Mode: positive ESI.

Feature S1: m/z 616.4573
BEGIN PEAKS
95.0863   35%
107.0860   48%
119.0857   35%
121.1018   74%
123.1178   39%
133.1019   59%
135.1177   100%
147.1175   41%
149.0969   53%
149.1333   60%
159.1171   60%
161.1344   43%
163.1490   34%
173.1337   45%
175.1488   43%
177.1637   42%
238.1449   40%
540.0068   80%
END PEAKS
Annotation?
Fragments with one fitting formula: 173.1337 C13H17+, 163.1490 C12H19+, 161.1344 C12H17+, 159.1171 C12H15+, 149.1333 C11H17+, 147.1175 C11H15+, 135.1177 C10H15+, 133.1019 C10H13+, 123.1178 C9H15+, 121.1018 C9H13+, 119.0857 C9H11+, 107.0860 C8H11+, 95.0863 C7H11+. Observed at 8.3 min.

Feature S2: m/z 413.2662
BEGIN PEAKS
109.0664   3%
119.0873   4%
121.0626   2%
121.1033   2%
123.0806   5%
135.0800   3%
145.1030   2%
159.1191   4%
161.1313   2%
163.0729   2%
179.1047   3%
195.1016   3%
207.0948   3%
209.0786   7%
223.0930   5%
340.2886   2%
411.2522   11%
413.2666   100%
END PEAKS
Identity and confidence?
Tentative composition C24H38NaO4+. Observed at 6.2 min.
Candidates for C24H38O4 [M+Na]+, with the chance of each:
Apocholic acid, CC(CCC(=O)O)C1CCC2=C3CCC4CC(O)CCC4(C)C3CC(O)C21C (0.11)
something else (0.89)
Annotated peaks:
109.0664 = C7H9O+
119.0873 = C9H11+
121.0626 = C6H10NaO+
145.1030 = C11H13+
163.0729 = C8H12NaO2+
179.1047 = C9H16NaO2+
413.2666 = C24H38NaO4+ precursor

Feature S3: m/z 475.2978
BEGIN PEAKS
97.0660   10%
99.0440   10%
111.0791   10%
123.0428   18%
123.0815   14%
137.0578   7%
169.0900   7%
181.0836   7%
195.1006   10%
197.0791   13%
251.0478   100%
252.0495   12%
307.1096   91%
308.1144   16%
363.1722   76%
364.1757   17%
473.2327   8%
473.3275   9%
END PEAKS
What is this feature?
Ion C28H44O4P+, likely [M+H]+ of C28H43O4P; structure open. A better scan would help confirm this. Observed at 8.4 min.
Candidates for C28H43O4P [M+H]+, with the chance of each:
bis(2,4-ditert-butylphenyl) hydrogen phosphate, CC(C)(C)c1ccc(OP(=O)(O)Oc2ccc(C(C)(C)C)cc2C(C)(C)C)c(C(C)(C)C)c1 (0.36)
bis(2,6-ditert-butylphenyl) hydrogen phosphate, CC(C)(C)c1cccc(C(C)(C)C)c1OP(=O)(O)Oc1c(C(C)(C)C)cccc1C(C)(C)C (0.05)
bis(4-tert-butylphenyl) 2-ethylhexyl phosphate, CCCCC(CC)COP(=O)(Oc1ccc(C(C)(C)C)cc1)Oc1ccc(C(C)(C)C)cc1 (0.03)
CC(C)(C)CC(C)(C)c1ccc(OP(=O)(O)Oc2ccc(C(C)(C)CC(C)(C)C)cc2)cc1 (0.03)
something else (0.53)
Annotated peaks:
97.0660 = C6H9O+
251.0478 = C12H12O4P+
307.1096 = C16H20O4P+
363.1722 = C20H28O4P+

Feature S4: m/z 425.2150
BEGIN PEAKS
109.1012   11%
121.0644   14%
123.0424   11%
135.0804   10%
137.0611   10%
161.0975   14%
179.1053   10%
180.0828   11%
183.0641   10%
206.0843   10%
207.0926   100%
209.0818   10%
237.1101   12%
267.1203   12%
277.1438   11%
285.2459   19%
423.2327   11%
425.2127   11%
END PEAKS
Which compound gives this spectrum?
Fragments with one fitting formula: 109.1012 C8H13+. Observed at 6.3 min.

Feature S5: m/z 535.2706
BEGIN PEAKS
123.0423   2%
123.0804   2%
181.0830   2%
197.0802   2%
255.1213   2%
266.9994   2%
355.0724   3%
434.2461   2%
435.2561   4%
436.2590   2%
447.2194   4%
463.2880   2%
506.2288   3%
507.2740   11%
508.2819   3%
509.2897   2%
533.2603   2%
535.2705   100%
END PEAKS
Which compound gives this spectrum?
Not annotated. Observed at 8.9 min.

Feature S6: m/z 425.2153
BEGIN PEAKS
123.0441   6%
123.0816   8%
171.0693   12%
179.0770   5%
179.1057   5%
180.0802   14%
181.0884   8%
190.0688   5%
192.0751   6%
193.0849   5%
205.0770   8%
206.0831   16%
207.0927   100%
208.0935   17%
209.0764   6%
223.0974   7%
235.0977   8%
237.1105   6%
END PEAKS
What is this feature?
Tentative composition C20H34NaO8+. The call may need more than this one scan. Some main peaks are unassigned, so the spectrum may be mixed. Observed at 6.3 min.

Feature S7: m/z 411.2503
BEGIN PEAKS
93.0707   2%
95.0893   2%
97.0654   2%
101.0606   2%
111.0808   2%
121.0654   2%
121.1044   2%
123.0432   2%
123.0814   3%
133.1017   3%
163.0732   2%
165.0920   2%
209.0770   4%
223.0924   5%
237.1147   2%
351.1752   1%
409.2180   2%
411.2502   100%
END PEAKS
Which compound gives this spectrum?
Tentative composition C24H36NaO4+. A better scan would help confirm this. Observed at 6.2 min.
Annotated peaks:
93.0707 = C7H9+
97.0654 = C6H9O+
101.0606 = C5H9O2+
111.0808 = C7H11O+
121.0654 = C8H9O+
133.1017 = C10H13+
163.0732 = C8H12NaO2+
165.0920 = C10H13O2+
411.2502 = C24H36NaO4+ precursor

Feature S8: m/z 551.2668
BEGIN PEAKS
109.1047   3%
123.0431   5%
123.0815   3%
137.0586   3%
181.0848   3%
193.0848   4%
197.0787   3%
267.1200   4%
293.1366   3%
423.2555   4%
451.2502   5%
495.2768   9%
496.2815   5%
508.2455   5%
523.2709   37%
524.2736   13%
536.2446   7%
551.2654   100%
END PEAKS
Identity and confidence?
No annotation. Observed at 7.9 min.

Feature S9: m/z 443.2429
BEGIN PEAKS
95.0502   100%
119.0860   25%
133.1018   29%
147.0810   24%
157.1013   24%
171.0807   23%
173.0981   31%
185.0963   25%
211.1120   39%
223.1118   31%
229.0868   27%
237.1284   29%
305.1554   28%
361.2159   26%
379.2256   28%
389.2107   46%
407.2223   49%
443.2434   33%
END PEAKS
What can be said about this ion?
Ion C26H35O6+, likely [M+H]+ of C26H34O6; structure open. Observed at 5.6 min.
Candidates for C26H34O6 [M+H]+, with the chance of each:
CC12C(=O)CC3C(C)(C1=CCC2c1ccoc1)C(O)C1OCC2(C)C(O)CC(O)C3(C)C12 (0.18)
CC12CCC3C(C)(C(=O)CC4C(C)(C)C(O)CC(O)C34C)C1=CC(=O)OC2c1ccoc1 (in silico) (0.03)
something else (0.79)
Annotated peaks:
95.0502 = C6H7O+
119.0860 = C9H11+
133.1018 = C10H13+
147.0810 = C10H11O+
157.1013 = C12H13+
171.0807 = C12H11O+
173.0981 = C12H13O+
185.0963 = C13H13O+
211.1120 = C15H15O+
223.1118 = C16H15O+
229.0868 = C14H13O3+
237.1284 = C17H17O+
361.2159 = C25H29O2+ (CH6O4 lost)
389.2107 = C26H29O3+ (3 H2O lost)
407.2223 = C26H31O4+ (2 H2O lost)
443.2434 = C26H35O6+ precursor

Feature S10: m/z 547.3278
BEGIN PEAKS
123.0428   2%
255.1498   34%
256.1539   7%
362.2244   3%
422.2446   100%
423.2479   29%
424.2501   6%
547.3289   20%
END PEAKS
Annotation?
Ion C32H43N4O4+, likely [M+H]+ of C32H42N4O4; structure open. Observed at 5.7 min.
Annotated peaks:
255.1498 = C16H19N2O+
422.2446 = C25H32N3O3+
547.3289 = C32H43N4O4+ precursor

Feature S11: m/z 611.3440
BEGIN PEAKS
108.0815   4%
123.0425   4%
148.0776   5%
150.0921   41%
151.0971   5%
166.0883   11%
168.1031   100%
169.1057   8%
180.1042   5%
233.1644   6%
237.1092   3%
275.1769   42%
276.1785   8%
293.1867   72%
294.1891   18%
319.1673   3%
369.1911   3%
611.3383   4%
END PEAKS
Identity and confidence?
Ion C33H47N4O7+, likely [M+H]+ of C33H46N4O7; structure open. Observed at 5.3 min.
Annotated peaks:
108.0815 = C7H10N+
150.0921 = C9H12NO+
166.0883 = C9H12NO2+
168.1031 = C9H14NO2+
275.1769 = C16H23N2O2+
293.1867 = C16H25N2O3+

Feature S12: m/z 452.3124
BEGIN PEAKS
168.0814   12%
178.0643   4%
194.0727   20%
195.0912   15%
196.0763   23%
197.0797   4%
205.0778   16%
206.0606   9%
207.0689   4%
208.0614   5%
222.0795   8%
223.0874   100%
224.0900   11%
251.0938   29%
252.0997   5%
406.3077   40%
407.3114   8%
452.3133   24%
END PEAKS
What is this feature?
Ion C24H42N3O5+, likely [M+H]+ of C24H41N3O5; structure open. A better scan would help confirm this. Observed at 5.3 min.
Candidates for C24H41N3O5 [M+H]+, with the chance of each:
O=C(O)CCCCCCCCCCCCCCCCC(=O)NC(Cc1cnc[nH]1)C(=O)O (in silico) (0.13)
something else (0.87)
Annotated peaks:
168.0814 = C12H10N+
194.0727 = C12H8N3+
195.0912 = C10H13NO3+•
196.0763 = C13H10NO+
205.0778 = C14H9N2+
206.0606 = C14H8NO+
208.0614 = C10H10NO4+
223.0874 = C14H11N2O+
251.0938 = C13H15O5+
406.3077 = C23H40N3O3+ (CH2O2 lost)
452.3133 = C24H42N3O5+ precursor

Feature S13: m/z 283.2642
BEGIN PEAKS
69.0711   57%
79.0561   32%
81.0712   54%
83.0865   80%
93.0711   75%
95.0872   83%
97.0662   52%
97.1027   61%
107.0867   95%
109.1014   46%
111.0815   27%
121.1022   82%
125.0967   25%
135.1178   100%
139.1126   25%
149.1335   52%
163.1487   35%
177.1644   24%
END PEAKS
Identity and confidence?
Ion C18H35O2+, likely [M+H]+ of C18H34O2; structure open. Observed at 7.6 min.
Annotated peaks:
69.0711 = C5H9+
81.0712 = C6H9+
83.0865 = C6H11+
93.0711 = C7H9+
97.0662 = C6H9O+
97.1027 = C7H13+
107.0867 = C8H11+
109.1014 = C8H13+
111.0815 = C7H11O+
121.1022 = C9H13+
125.0967 = C8H13O+
135.1178 = C10H15+
139.1126 = C9H15O+
149.1335 = C11H17+

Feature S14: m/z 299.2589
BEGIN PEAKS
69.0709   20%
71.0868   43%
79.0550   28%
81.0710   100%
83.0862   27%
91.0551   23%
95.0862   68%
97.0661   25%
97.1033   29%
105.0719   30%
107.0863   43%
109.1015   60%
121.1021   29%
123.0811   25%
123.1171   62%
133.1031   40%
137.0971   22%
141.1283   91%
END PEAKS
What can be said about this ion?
Tentatively 10-Oxooctadecanoic acid, CCCCCCCCC(=O)CCCCCCCCC(=O)O (C18H34O3, [M+H]+). Class: Fatty Acyls. Observed at 7.8 min.
Candidates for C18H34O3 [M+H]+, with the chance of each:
10-Oxooctadecanoic acid, CCCCCCCCC(=O)CCCCCCCCC(=O)O (0.63)
something else (0.37)
Annotated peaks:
69.0709 = C5H9+
71.0868 = C5H11+
79.0550 = C6H7+
81.0710 = C6H9+
83.0862 = C6H11+
91.0551 = C7H7+
95.0862 = C7H11+
97.0661 = C6H9O+
107.0863 = C8H11+
109.1015 = C8H13+
121.1021 = C9H13+
123.1171 = C9H15+
137.0971 = C9H13O+
141.1283 = C9H17O+

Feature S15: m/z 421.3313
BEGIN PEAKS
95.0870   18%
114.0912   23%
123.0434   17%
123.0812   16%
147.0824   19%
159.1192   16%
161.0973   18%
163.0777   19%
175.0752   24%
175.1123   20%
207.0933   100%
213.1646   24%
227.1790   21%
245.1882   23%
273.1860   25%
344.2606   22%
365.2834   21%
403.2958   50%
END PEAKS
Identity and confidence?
Fragments with one fitting formula: 95.0870 C7H11+. Observed at 6.0 min.

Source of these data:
Species named by the depositors: Homo sapiens
Instrument: maXis
Study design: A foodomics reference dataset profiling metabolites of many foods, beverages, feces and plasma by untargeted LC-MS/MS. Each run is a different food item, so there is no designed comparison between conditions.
Preparation in this study: Ethanol extraction of food, fecal and plasma samples; C18 reversed-phase UHPLC, positive polarity, Bruker maXis Impact qTOF LC-MS/MS.
Method: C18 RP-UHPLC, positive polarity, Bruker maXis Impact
Extract: ethanol
Dataset: CIAO C18-LC-MS/MS Positive Polarity
Keywords: fecal, plasma, food
